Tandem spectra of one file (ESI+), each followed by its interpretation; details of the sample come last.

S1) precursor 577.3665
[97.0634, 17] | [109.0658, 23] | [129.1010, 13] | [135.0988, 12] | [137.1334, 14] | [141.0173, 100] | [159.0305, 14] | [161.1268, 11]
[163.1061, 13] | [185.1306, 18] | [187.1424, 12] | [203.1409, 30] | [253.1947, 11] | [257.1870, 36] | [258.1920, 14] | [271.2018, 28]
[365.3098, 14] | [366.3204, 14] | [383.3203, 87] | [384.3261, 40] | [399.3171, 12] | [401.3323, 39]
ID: Precursor loses C6H8O6 to 401.3323. Low-mass fragments fit 163.1061 C6H15N2O3+, 137.1334 C10H17+, 109.0658 C7H9O+. It comes off at 392 s.

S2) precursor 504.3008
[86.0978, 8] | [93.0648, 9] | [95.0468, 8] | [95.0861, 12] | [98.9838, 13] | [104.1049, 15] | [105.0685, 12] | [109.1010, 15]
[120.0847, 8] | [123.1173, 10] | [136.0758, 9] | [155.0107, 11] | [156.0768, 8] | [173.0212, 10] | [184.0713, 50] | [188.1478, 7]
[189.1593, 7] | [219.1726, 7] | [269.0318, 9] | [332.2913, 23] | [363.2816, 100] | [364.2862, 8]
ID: Precursor loses C2H8NO4P to 363.2816. Low-mass fragments fit 123.1173 C9H15+, 109.1010 C8H13+, 95.0861 C7H11+. It comes off at 395 s.

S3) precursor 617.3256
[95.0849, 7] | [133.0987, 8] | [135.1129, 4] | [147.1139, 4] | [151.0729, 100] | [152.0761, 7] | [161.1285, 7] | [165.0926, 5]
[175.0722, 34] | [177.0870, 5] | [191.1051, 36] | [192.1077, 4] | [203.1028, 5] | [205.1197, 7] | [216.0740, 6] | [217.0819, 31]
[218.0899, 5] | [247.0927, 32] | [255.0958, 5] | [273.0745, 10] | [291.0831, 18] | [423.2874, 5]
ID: Best ion formula, uncertain: C34H49O10+. This scan alone may not settle the call. Much of the strong signal is not assigned to this ion. It comes off at 397 s.

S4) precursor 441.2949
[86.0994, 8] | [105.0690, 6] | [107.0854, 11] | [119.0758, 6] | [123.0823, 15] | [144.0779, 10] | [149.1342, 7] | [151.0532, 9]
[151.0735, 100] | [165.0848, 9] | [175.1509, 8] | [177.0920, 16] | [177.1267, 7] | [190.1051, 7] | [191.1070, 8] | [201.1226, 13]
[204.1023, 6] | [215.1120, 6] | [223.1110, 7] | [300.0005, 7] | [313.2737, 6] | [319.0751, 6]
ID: Low-mass fragments fit 107.0854 C8H11+. It comes off at 397 s.

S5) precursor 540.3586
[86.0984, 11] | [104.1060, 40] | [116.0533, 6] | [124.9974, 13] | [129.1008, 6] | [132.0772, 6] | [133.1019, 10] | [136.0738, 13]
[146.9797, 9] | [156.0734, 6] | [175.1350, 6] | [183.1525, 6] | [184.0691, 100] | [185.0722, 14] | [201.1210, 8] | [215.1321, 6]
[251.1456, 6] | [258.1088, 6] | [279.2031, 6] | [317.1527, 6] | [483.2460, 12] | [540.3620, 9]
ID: Low-mass fragments fit 133.1019 C10H13+, 104.1060 C5H14NO+. Possible markers: 104.1060 (choline). It comes off at 407 s.

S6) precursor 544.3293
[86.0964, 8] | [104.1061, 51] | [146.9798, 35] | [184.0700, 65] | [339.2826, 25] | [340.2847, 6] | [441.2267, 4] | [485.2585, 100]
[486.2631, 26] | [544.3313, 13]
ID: Precursor loses C3H9N to 485.2585. Low-mass fragments fit 104.1061 C5H14NO+, 86.0964 C5H12N+. Possible markers: 104.1061 (choline). It comes off at 409 s.

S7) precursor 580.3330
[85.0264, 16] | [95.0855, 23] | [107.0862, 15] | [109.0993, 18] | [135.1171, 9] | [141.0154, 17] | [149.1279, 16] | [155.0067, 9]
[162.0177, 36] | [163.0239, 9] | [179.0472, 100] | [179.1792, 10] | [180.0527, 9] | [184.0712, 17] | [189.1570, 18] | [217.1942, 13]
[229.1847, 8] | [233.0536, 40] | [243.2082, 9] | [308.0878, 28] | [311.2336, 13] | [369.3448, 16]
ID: Best ion formula, uncertain: C27H50NO12+. Much of the strong signal is not assigned to this ion. It comes off at 409 s.

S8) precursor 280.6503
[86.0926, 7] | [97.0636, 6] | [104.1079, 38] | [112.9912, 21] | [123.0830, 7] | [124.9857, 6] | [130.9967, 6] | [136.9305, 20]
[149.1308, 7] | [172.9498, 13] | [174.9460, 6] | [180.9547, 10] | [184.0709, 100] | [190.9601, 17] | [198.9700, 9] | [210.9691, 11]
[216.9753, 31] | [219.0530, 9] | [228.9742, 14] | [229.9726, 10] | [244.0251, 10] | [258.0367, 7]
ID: No annotation. It comes off at 411 s.

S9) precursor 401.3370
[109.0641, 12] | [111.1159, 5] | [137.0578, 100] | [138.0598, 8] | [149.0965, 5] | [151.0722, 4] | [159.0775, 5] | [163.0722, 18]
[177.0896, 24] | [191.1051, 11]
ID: Low-mass fragments fit 149.0965 C10H13O+, 111.1159 C8H15+. It comes off at 429 s.

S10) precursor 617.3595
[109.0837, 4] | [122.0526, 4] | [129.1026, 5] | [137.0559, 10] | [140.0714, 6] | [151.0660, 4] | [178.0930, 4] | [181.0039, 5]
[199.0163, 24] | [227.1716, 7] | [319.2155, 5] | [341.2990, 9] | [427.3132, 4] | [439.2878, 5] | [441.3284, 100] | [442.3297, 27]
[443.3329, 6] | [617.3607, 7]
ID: Best ion formula, uncertain: C33H54NaO9+. This scan alone may not settle the call. Much of the strong signal is not assigned to this ion. It comes off at 429 s.

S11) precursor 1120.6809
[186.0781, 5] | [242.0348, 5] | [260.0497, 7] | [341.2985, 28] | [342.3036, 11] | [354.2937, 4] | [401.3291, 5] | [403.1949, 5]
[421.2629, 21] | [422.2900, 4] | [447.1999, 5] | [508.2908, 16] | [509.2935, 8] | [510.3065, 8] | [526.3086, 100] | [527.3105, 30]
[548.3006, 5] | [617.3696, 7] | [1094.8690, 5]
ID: Best ion formula, uncertain: C52H104N3O18P2+. Another ion of the same compound would help confirm this. Much of the strong signal is not assigned to this ion. It comes off at 430 s.

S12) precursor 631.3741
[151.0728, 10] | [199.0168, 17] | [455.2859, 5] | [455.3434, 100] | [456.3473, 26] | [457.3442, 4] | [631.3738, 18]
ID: Best ion formula, uncertain: C36H52N2NaO6+. Another ion of the same compound would help confirm this. It comes off at 440 s.

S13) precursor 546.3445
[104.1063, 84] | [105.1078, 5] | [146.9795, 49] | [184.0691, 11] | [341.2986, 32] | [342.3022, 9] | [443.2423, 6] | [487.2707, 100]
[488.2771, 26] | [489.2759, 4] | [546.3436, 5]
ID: Precursor loses C3H9N to 487.2707. Low-mass fragments fit 104.1063 C5H14NO+. Possible markers: 104.1063 (choline). It comes off at 444 s.

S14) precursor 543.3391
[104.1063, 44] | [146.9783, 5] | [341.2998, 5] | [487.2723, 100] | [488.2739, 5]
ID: Ion formula C24H52N2O9P+; adduct and structure open. Another ion of the same compound would help confirm this. Much of the strong signal is not assigned to this ion. It comes off at 444 s.

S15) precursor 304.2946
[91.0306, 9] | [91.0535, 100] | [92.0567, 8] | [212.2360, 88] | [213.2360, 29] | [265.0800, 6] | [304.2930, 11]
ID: Ranked ion formulas (unconfirmed): C16H38N3O2+, score 0.16. It comes off at 467 s.

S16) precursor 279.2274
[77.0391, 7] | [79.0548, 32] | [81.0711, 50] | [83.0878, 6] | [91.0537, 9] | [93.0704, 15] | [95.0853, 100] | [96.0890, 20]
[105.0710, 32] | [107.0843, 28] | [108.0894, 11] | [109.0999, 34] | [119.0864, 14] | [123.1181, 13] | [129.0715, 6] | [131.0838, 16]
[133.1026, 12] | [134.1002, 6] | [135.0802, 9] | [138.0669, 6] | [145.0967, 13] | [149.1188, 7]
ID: Low-mass fragments fit 79.0548 C6H7+, 77.0391 C6H5+. It comes off at 473 s.

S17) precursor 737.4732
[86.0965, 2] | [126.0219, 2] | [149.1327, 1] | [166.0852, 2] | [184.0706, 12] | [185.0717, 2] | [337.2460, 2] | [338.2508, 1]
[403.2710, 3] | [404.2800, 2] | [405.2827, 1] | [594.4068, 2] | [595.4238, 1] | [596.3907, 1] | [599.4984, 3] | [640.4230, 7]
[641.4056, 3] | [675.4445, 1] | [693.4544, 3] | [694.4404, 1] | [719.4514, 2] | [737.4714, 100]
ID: Low-mass fragments fit 149.1327 C11H17+, 86.0965 C5H12N+. It comes off at 495 s.

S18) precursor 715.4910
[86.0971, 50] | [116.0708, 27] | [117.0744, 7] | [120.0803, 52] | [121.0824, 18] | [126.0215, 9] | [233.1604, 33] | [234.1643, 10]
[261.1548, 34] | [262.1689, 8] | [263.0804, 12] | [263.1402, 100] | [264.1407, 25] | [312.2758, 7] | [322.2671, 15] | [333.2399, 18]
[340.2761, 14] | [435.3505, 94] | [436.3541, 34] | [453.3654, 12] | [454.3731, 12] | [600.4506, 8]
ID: Low-mass fragments fit 116.0708 C5H10NO2+, 86.0971 C5H12N+. Possible markers: 86.0971 (leucine or isoleucine immonium). It comes off at 496 s.

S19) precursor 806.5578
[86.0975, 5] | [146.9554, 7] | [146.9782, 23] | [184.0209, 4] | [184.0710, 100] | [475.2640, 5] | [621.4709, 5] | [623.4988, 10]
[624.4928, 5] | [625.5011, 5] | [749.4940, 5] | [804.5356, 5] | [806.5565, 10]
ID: Best ion formula, uncertain: C46H79NO8P+. The selected precursor is its M+2 isotope peak. It comes off at 502 s.

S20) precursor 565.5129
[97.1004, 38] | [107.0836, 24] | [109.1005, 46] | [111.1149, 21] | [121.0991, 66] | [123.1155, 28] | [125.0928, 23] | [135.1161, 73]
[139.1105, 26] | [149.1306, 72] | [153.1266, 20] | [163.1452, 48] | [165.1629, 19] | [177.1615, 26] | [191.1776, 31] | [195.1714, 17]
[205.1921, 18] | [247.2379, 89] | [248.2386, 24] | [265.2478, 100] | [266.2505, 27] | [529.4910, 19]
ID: Precursor loses 2 H2O to 529.4910. Low-mass fragments fit 135.1161 C10H15+, 109.1005 C8H13+, 97.1004 C7H13+. It comes off at 527 s.

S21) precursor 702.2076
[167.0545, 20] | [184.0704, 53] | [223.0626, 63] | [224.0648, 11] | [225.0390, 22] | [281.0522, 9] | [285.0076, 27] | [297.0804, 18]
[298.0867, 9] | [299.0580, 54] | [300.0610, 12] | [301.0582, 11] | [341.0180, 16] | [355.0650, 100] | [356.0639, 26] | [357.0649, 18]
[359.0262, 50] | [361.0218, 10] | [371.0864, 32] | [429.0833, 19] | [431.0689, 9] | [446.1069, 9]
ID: Likely siloxane background ion. It comes off at 584 s.

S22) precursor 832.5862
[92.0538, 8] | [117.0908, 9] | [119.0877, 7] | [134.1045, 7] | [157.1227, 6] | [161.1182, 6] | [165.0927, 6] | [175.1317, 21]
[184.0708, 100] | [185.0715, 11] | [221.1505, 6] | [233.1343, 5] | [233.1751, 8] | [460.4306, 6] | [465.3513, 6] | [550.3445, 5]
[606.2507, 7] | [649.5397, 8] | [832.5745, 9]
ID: Best ion formula, uncertain: C48H83NO8P+. This scan alone may not settle the call. It comes off at 599 s.

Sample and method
Sample origin: Mus musculus
MS platform: maXis
This injection: extract: methanol-water (7:3); treatment: gavage of Glycocholic acid; method: C18 reverse phase, ESI positive, maXis Impact HD; background: antibiotic treated (ampicillin, vancomycin, neomycin, metronidazole); material: ileum; health: healthy
Project: Antibiotic Mice All Tissue
